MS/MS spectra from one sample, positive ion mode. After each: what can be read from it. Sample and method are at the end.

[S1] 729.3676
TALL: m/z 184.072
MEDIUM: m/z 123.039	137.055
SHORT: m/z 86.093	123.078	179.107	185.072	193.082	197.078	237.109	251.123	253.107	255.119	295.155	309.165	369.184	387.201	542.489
Unknown. RT 10.3 min.

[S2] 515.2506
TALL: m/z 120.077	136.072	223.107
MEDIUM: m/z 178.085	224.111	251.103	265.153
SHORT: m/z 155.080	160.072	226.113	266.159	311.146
Tentative composition C26H35N4O7+. RT 3.9 min.
Possible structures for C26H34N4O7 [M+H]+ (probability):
  CC(C)C(NC(=O)C(Cc1ccccc1)NC(=O)C(Cc1ccc(O)cc1)NC(=O)C(N)CO)C(=O)O (in silico): 8%
  CC(C)C(NC(=O)C(Cc1ccc(O)cc1)NC(=O)C(N)CO)C(=O)NC(Cc1ccccc1)C(=O)O (in silico): 4%
  none of these: 88%
Annotated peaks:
  m/z 120.077 C3H10N3O2+
  m/z 136.072 C3H10N3O3+
  m/z 155.080 C7H11N2O2+
  m/z 160.072 C5H10N3O3+
  m/z 223.107 C11H15N2O3+
  m/z 251.103 C12H15N2O4+
  m/z 265.153 C14H21N2O3+
  m/z 266.159 C11H24NO6+
  m/z 311.146 C16H23O6+

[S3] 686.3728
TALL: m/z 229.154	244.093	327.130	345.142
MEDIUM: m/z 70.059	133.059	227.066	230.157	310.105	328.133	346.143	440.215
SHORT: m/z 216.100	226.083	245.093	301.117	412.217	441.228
C30H52N7O11+; most likely C30H51N7O11 as [M+H]+. No structure assigned. RT 4.0 min.
Annotated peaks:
  m/z 229.154 C11H21N2O3+

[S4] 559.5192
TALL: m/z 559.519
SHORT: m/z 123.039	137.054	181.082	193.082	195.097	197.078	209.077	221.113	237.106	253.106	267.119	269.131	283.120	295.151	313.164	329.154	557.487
Tentative composition C34H68N2NaO2+. This ion alone may not settle the call. RT 13.6 min.

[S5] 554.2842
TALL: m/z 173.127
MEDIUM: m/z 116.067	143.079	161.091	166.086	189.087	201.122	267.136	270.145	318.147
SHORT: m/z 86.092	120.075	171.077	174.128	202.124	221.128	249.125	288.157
C25H40N5O9+; most likely C25H39N5O9 as [M+H]+. No structure assigned. RT 3.7 min.
Possible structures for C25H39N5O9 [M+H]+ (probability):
  CC(C)CC(NC(=O)C(N)CO)C(=O)NC(CO)C(=O)NC(C(=O)NC(Cc1ccccc1)C(=O)O)C(C)O (in silico): 7%
  CCC(C)C(NC(=O)C(N)CO)C(=O)NC(CO)C(=O)NC(C(=O)NC(Cc1ccccc1)C(=O)O)C(C)O (in silico): 4%
  none of these: 89%
Annotated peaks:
  m/z 161.091 C6H13N2O3+
  m/z 166.086 C9H12NO2+
  m/z 171.077 C7H11N2O3+
  m/z 189.087 C7H13N2O4+
  m/z 201.122 C9H17N2O3+
  m/z 221.128 C12H17N2O2+
  m/z 270.145 C12H20N3O4+
  m/z 318.147 C9H24N3O9+

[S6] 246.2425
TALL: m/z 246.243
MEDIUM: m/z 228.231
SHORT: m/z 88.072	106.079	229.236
The ion is C14H32NO2+. RT 5.4 min.

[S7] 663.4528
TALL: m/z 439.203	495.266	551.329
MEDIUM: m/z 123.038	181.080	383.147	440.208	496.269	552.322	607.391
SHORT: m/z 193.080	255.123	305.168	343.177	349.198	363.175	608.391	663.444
Tentatively Tris(2,4-di-tert-butylphenyl)phosphate, CC(C)(C)c1ccc(OP(=O)(Oc2ccc(C(C)(C)C)cc2C(C)(C)C)Oc2ccc(C(C)(C)C)cc2C(C)(C)C)c(C(C)(C)C)c1 or a related isomer (C42H63O4P, [M+H]+). Likely class: Organic phosphoric acids and derivatives. RT 13.7 min.
Possible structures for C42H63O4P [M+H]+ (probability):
  Tris(2,4-di-tert-butylphenyl)phosphate, CC(C)(C)c1ccc(OP(=O)(Oc2ccc(C(C)(C)C)cc2C(C)(C)C)Oc2ccc(C(C)(C)C)cc2C(C)(C)C)c(C(C)(C)C)c1: 38%
  none of these: 62%
Annotated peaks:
  m/z 363.175 C27H23O+
  m/z 439.203 C26H32O4P+
  m/z 495.266 C30H40O4P+
  m/z 551.329 C34H48O4P+
  m/z 607.391 C38H56O4P+ loss of C4H8

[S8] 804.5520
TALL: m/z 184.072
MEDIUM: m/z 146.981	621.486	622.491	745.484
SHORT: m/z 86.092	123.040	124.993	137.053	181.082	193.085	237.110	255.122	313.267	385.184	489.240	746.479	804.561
C46H79NO8P+; most likely C46H78NO8P as [M+H]+. No structure assigned. Likely class: Glycerophospholipids. RT 11.1 min.
Annotated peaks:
  m/z 184.072 C5H15NO4P+
  m/z 193.085 C11H13O3+
  m/z 237.110 C13H17O4+
  m/z 255.122 C13H19O5+
  m/z 489.240 C27H38O6P+
  m/z 745.484 C43H70O8P+ loss of C3H9N
  m/z 746.479 C42H69NO8P+ loss of C4H10
  m/z 804.561 precursor

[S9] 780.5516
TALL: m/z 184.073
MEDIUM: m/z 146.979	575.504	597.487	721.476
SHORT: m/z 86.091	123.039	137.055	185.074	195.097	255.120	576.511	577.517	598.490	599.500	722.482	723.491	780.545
Tentative composition C42H80NNaO8P+. Likely class: Glycerophospholipids. RT 11.7 min.
Annotated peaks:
  m/z 721.476 C39H71NaO8P+ loss of C3H9N
  m/z 723.491 C39H73NaO8P+ loss of C3H7N
  m/z 780.545 precursor

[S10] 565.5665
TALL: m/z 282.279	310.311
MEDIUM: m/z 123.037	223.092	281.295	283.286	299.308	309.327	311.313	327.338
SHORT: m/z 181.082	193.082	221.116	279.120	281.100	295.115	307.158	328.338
Tentative composition C36H73N2O2+. RT 12.0 min.
Possible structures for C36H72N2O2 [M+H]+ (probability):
  N-[2-(hexadecanoylamino)ethyl]octadecanamide, CCCCCCCCCCCCCCCCCC(=O)NCCNC(=O)CCCCCCCCCCCCCCC: 23%
  N-[4-(hexadecanoylamino)butyl]hexadecanamide, CCCCCCCCCCCCCCCC(=O)NCCCCNC(=O)CCCCCCCCCCCCCCC: 7%
  none of these: 70%
Annotated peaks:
  m/z 281.295 C18H37N2+
  m/z 282.279 C18H36NO+
  m/z 309.327 C20H41N2+
  m/z 310.311 C20H40NO+
  m/z 327.338 C20H43N2O+

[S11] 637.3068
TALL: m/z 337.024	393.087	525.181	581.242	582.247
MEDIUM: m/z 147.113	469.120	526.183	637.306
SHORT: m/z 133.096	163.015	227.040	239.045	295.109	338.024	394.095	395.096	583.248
Tentative composition C33H51O8P2+. RT 9.9 min.
Possible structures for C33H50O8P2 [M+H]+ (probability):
  CC(C)(C)c1ccc(OP2(=O)OCC3(CO2)COP(=O)(Oc2ccc(C(C)(C)C)cc2C(C)(C)C)OC3)c(C(C)(C)C)c1: 43%
  none of these: 57%
Annotated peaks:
  m/z 163.015 C5H8O4P+
  m/z 393.087 C15H23O8P2+
  m/z 469.120 C21H27O8P2+
  m/z 525.181 C25H35O8P2+
  m/z 581.242 C29H43O8P2+ loss of C4H8
  m/z 637.306 precursor

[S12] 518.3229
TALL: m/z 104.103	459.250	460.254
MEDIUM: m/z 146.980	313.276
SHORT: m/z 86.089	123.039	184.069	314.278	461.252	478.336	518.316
Probably LPC 16:0, C24H50NO7P, as [M+Na]+. RT 7.8 min.
Annotated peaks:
  m/z 146.980 C2H5NaO4P+
  m/z 459.250 C21H41NaO7P+ loss of C3H9N
  m/z 518.316 precursor

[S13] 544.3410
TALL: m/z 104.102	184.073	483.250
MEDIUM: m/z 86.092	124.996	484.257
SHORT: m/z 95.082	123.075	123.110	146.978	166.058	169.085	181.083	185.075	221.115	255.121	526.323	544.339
The ion is C28H51NO7P+. A better scan would help confirm this. RT 7.5 min.

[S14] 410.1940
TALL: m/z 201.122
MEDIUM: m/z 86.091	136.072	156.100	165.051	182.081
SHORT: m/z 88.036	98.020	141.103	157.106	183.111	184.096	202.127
Tentatively Asp-Ile-Tyr, CCC(C)C(NC(=O)C(N)CC(=O)O)C(=O)NC(Cc1ccc(O)cc1)C(=O)O or a related isomer (C19H27N3O7, [M+H]+). Likely class: Polypeptides. RT 3.3 min.
Possible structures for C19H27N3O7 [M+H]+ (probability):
  Asp-Ile-Tyr, CCC(C)C(NC(=O)C(N)CC(=O)O)C(=O)NC(Cc1ccc(O)cc1)C(=O)O: 31%
  Asp-Leu-Tyr, CC(C)CC(NC(=O)C(N)CC(=O)O)C(=O)NC(Cc1ccc(O)cc1)C(=O)O: 8%
  none of these: 61%
Annotated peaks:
  m/z 136.072 C3H10N3O3+
  m/z 141.103 C7H13N2O+
  m/z 165.051 C4H9N2O5+
  m/z 182.081 C9H12NO3+
  m/z 183.111 C9H15N2O2+
  m/z 184.096 C9H14NO3+
  m/z 201.122 C9H17N2O3+

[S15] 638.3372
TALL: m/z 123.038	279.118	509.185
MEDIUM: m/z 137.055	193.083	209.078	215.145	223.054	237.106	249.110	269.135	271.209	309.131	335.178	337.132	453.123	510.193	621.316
Tentatively CC(C)(C)c1ccc(OP2OCC3(CO2)COP(=O)(Oc2ccc(C(C)(C)C)cc2C(C)(C)C)OC3)c(C(C)(C)C)c1 (C33H50O7P2, [M+NH4]+). A better scan would help confirm this. RT 11.2 min.
Possible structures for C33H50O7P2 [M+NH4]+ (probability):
  CC(C)(C)c1ccc(OP2OCC3(CO2)COP(=O)(Oc2ccc(C(C)(C)C)cc2C(C)(C)C)OC3)c(C(C)(C)C)c1: 50%
  none of these: 50%
Annotated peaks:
  m/z 249.110 C14H17O4+
  m/z 279.118 C22H15+
  m/z 453.123 C21H27O7P2+
  m/z 509.185 C25H35O7P2+

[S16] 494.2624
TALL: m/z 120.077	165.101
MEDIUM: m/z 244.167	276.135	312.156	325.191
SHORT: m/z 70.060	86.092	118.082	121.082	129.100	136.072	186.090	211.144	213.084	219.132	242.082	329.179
Tentative composition C23H36N5O7+. A better scan would help confirm this. RT 3.3 min.
Annotated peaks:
  m/z 120.077 C3H10N3O2+
  m/z 136.072 C3H10N3O3+
  m/z 186.090 C12H12NO+
  m/z 211.144 C11H19N2O2+
  m/z 219.132 C9H19N2O4+
  m/z 242.082 C14H12NO3+
  m/z 325.191 C20H25N2O2+
  m/z 329.179 C14H25N4O5+

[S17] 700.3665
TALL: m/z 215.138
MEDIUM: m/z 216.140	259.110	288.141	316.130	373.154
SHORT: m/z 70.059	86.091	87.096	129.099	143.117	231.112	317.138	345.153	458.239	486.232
Tentative composition C34H50N7O9+. RT 4.9 min.
Possible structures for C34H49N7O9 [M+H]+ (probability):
  CCC(C)C(NC(=O)CNC(=O)CNC(=O)C(Cc1ccccc1)NC(=O)C1CCC(=O)N1)C(=O)N1CCCC1C(=O)NC(C(=O)O)C(C)C (in silico): 11%
  CC(C)CC(NC(=O)CNC(=O)CNC(=O)C(Cc1ccccc1)NC(=O)C1CCC(=O)N1)C(=O)N1CCCC1C(=O)NC(C(=O)O)C(C)C (in silico): 3%
  none of these: 86%
Annotated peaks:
  m/z 215.138 C10H19N2O3+
  m/z 231.112 C13H15N2O2+
  m/z 259.110 C19H15O+
  m/z 373.154 C23H21N2O3+

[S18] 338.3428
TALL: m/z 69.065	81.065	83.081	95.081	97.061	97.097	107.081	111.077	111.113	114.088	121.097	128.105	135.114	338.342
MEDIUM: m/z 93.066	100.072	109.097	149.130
The ion is C22H44NO+. Some main peaks are unassigned, so the spectrum may be mixed. RT 11.0 min.

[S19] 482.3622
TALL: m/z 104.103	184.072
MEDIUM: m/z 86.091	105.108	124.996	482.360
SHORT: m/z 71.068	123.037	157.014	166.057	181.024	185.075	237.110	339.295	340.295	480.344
The ion is C24H53NO6P+. A better scan would help confirm this. Some main peaks are unassigned, so the spectrum may be mixed. RT 7.9 min.

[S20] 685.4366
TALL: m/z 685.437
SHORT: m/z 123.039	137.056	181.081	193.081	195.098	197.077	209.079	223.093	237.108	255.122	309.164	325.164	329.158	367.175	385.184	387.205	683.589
Tentative composition C42H63NaO4P+. This ion alone may not settle the call. RT 13.7 min.

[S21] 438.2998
TALL: m/z 266.285
MEDIUM: m/z 267.287	284.293
SHORT: m/z 84.077	95.082	98.979	109.100	121.060	123.038	155.007	209.077	237.109	251.087	268.285	285.299	364.263	420.287	438.298
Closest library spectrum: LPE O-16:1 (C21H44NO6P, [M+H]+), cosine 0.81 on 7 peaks; too weak to name it. RT 7.9 min.

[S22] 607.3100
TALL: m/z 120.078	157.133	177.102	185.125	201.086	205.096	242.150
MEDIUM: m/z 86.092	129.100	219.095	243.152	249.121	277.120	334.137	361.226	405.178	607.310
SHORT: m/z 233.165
C28H43N6O9+; most likely C28H42N6O9 as [M+H]+. No structure assigned. RT 3.9 min.
Possible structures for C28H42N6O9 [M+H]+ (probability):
  CC(C)CC(NC(=O)C(C)N)C(=O)NCC(=O)NC(Cc1ccccc1)C(=O)NC(CCC(=O)O)C(=O)NC(C)C(=O)O (in silico): 11%
  none of these: 89%
Annotated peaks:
  m/z 157.133 C8H17N2O+
  m/z 177.102 C10H13N2O+
  m/z 205.096 C11H13N2O2+
  m/z 233.165 C14H21N2O+
  m/z 242.150 C11H20N3O3+
  m/z 361.226 C24H29N2O+
  m/z 405.178 C19H25N4O6+
  m/z 607.310 precursor

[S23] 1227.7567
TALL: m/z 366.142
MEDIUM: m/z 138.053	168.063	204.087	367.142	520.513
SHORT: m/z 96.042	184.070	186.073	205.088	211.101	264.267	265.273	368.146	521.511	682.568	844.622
Tentatively CCCCCCCCCCCCCC=CC(O)C(COC1OC(CO)C(OC2OC(CO)C(OC3OC(CO)C(O)C(O)C3NC(C)=O)C(OC3OC(CO)C(O)C(O)C3O)C2O)C(O)C1O)NC(=O)CCCCCCCCCCCCCCC or a related isomer (C60H110N2O23, [M+H]+). RT 10.9 min.
Annotated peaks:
  m/z 168.063 C8H10NO3+
  m/z 204.087 C8H14NO5+
  m/z 264.267 C18H34N+
  m/z 367.142 C24H19N2O2+

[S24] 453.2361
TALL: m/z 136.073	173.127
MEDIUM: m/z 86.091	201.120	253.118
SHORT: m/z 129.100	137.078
Tentatively CC(C)CC(NC(=O)C(N)CO)C(=O)NC(Cc1ccc(O)cc1)C(=O)NC(C)C(=O)O or a related isomer (C21H32N4O7, [M+H]+). Likely class: Polypeptides. RT 3.2 min.
Possible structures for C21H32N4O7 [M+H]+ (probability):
  CC(C)CC(NC(=O)C(N)CO)C(=O)NC(Cc1ccc(O)cc1)C(=O)NC(C)C(=O)O: 21%
  CCC(C)C(NC(=O)C(N)CO)C(=O)NC(Cc1ccc(O)cc1)C(=O)NC(C)C(=O)O (in silico): 5%
  none of these: 74%
Annotated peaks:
  m/z 173.127 C8H17N2O2+
  m/z 253.118 C12H17N2O4+

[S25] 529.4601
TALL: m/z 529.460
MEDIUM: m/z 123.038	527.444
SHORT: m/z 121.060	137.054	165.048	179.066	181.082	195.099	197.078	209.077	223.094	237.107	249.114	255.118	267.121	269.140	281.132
Tentative composition C33H62NaO3+. This ion alone may not settle the call. RT 12.0 min.

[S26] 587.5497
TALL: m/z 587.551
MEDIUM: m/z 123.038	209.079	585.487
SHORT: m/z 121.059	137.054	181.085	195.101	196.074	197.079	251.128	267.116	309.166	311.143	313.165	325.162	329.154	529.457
Tentative composition C36H72N2NaO2+. This ion alone may not settle the call. RT 12.1 min.

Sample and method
Organism: Homo sapiens
Mass spectrometer: maXis
Sample metadata: material: sputum; clinical group: cystic fibrosis; extract: ethyl acetate and methanol; method: Bruker maXis Impact II, C18 reversed-phase LC-MS/MS
Title: Longitudinal CF Sputum Samples
